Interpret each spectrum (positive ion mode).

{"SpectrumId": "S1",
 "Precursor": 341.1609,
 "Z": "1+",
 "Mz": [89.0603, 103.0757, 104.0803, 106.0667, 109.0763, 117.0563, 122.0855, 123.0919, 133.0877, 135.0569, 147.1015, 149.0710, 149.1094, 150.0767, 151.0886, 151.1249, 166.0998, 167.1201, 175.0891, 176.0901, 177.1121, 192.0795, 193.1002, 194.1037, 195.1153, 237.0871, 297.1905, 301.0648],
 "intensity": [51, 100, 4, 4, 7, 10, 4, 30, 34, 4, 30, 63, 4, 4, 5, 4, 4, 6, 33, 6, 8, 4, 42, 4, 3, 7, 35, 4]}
Tentative composition C18H21N4O3+. Another ion of the same compound would help confirm this. Confidence 0.79. Retention time: 153 s.
Fragment ions: 103.0757 C5H11O2+; 109.0763 C6H9N2+; 117.0563 C5H9O3+; 123.0919 C7H11N2+; 135.0569 C7H7N2O+; 147.1015 C7H15O3+; 149.0710 C8H9N2O+; 151.0886 C8H11N2O+; 151.1249 C9H15N2+; 167.1201 C9H15N2O+; 175.0891 C10H11N2O+; 193.1002 C15H13+

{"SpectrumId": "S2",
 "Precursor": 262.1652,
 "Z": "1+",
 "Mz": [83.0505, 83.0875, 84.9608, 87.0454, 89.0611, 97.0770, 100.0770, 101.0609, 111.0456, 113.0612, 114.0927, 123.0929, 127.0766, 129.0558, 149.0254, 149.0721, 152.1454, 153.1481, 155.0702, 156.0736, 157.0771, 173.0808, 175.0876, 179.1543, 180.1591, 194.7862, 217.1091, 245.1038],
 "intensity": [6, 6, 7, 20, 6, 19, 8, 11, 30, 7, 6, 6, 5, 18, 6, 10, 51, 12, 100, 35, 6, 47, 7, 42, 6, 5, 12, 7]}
Tentative composition C12H24NO5+. Retention time: 154 s.

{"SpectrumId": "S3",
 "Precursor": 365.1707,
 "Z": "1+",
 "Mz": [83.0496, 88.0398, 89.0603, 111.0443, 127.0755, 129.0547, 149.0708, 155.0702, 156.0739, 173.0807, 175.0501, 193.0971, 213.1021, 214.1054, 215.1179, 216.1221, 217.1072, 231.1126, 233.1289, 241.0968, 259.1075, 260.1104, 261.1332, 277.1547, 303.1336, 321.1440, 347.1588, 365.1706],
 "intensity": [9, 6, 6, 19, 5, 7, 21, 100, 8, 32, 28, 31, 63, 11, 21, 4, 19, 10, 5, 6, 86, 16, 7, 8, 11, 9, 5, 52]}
C18H25N2O6+; most likely C18H24N2O6 as [M+H]+. No structure assigned. Confidence 0.89. Retention time: 155 s.
Fragment ions: 83.0496 C5H7O+; 88.0398 C3H6NO2+; 89.0603 C4H9O2+; 111.0443 C6H7O2+; 127.0755 C7H11O2+; 129.0547 C6H9O3+; 149.0708 C8H9N2O+; 175.0501 C9H7N2O2+; 193.0971 C10H13N2O2+; 213.1021 C13H13N2O+; 215.1179 C13H15N2O+; 217.1072 C10H17O5+; 231.1126 C13H15N2O2+; 233.1289 C13H17N2O2+; 259.1075 C14H15N2O3+; 261.1332 C12H21O6+; 277.1547 C15H21N2O3+; 303.1336 C16H19N2O4+; 321.1440 C16H21N2O5+; 347.1588 C18H23N2O5+; 365.1706 C18H25N2O6+ precursor

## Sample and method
Organism or sample type: Homo sapiens
Instrument: Q Exactive
Preparation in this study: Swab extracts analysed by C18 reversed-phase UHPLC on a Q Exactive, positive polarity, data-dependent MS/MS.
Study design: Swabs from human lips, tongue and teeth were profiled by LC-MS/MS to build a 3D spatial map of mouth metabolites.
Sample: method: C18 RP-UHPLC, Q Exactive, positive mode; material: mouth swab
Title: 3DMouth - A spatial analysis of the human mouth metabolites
